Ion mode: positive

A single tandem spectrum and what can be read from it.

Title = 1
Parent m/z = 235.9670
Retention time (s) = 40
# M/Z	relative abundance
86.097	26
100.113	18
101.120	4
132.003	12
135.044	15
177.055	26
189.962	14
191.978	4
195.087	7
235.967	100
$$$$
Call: Mass differences fit CO2 to 191.978, CH2O2 to 189.962.
